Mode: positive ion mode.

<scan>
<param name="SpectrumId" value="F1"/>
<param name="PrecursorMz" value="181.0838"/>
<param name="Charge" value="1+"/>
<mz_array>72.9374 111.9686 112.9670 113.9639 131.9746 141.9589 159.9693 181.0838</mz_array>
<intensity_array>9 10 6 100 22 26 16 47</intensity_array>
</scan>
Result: Likely inorganic or metal-containing ion. It comes off at 1.2 min.

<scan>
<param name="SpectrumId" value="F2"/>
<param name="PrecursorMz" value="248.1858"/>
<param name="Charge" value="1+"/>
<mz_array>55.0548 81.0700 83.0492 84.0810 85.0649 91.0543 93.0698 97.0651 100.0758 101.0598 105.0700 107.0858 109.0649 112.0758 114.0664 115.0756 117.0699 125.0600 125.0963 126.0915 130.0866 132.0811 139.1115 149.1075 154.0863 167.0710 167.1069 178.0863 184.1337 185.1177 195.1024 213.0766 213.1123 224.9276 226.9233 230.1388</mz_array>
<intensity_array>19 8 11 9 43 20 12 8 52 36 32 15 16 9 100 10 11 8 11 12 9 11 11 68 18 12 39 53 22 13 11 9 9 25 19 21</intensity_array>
<label>"C4H7+ (loss of C8H19NO4)" "C6H9+ (loss of C6H17NO4)" "C5H7O+ (loss of C7H19NO3)" "" "C5H9O+ (loss of C7H17NO3)" "C7H7+ (loss of C5H19NO4)" "C7H9+ (loss of C5H17NO4)" "C6H9O+ (loss of C6H17NO3)" "" "C5H9O2+ (loss of C7H17NO2)" "C8H9+ (loss of C4H17NO4)" "C8H11+ (loss of C4H15NO4)" "C7H9O+ (loss of C5H17NO3)" "" "" "C6H11O2+ (loss of C6H15NO2)" "C9H9+ (loss of C3H17NO4)" "C7H9O2+ (loss of C5H17NO2)" "C8H13O+ (loss of C4H13NO3)" "" "" "" "C9H15O+ (loss of C3H11NO3)" "" "" "" "C10H15O2+ (loss of C2H11NO2)" "" "C10H18NO2+ (loss of C2H8O2)" "C10H17O3+ (loss of C2H9NO)" "" "" "" "" "" ""</label>
</scan>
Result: Composition C12H26NO4+; not identified further. A better scan would help confirm this. It comes off at 1.2 min.

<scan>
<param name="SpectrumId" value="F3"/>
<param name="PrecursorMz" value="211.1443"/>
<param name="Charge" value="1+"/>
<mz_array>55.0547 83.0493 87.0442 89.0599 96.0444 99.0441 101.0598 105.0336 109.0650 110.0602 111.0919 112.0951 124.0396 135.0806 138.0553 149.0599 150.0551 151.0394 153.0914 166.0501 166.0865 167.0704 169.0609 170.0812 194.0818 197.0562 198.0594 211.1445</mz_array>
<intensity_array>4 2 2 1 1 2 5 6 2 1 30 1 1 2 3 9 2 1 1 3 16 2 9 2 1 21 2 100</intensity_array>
<label>"C4H7+ (loss of C7H12N2O2)" "C5H7O+ (loss of C6H12N2O)" "C4H7O2+ (loss of C7H12N2)" "" "C5H6NO+ (loss of C6H13NO)" "C5H7O2+ (loss of C6H12N2)" "C5H9O2+ (loss of C6H10N2)" "C7H5O+ (loss of C4H14N2O)" "C7H9O+ (loss of C4H10N2O)" "C6H8NO+ (loss of C5H11NO)" "C6H11N2+ (loss of C5H8O2)" "" "C6H6NO2+ (loss of C5H13N)" "C9H11O+ (loss of C2H8N2O)" "C7H8NO2+ (loss of C4H11N)" "" "" "" "C9H13O2+ (loss of C2H6N2)" "" "C9H12NO2+ (loss of C2H7N)" "" "" "" "" "" "" "C11H19N2O2+ precursor"</label>
</scan>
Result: Best ion formula, uncertain: C11H19N2O2+. It comes off at 1.2 min.

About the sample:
Species: Homo sapiens
Mass spectrometer: Q Exactive
Study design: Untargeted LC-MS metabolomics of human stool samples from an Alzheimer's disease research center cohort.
Material: stool
Study: U19 Stanford ADRC Samples
